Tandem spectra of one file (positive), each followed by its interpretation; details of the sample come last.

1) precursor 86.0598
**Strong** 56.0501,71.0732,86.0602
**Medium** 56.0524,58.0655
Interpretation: Ion C4H8NO+, likely [M+H]+ of C4H7NO; structure open. The spectrum may be mixed. It comes off at 1796 s. Energy setting: 53.

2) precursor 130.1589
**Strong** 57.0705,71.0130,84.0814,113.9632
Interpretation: Tentative composition C8H20N+. Some main peaks are unassigned, so the spectrum may be mixed. The spectrum may be mixed. It comes off at 1796 s. Energy setting: 53.

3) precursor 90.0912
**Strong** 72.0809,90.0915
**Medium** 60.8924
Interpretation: Likely Dimethylethanolamine, CN(C)CCO (C4H11NO, [M+H]+). Likely class: Organonitrogen compounds. A better scan would help confirm this. Confidence 0.72. The spectrum may be mixed. It comes off at 1796 s. Energy setting: 53.
Peak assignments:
  m/z 72.0809 C4H10N+ (loss of H2O)
  m/z 90.0915 C4H12NO+ (precursor)
Possible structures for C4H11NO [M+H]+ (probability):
  Dimethylethanolamine, CN(C)CCO (0.72)
  not listed (0.28)

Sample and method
Source: Rattus norvegicus
Acquired on: Thermo Q Exactive Orbitrap
Treatment: fluoxetine
Material: serum
Health: control (group housed)
Dose: 15 mg/kg/day
Time: 3 weeks treatment
This injection: chromatography: HILIC; SeQuant ZIC-HILIC (150 x 2.1mm,5um)
Title: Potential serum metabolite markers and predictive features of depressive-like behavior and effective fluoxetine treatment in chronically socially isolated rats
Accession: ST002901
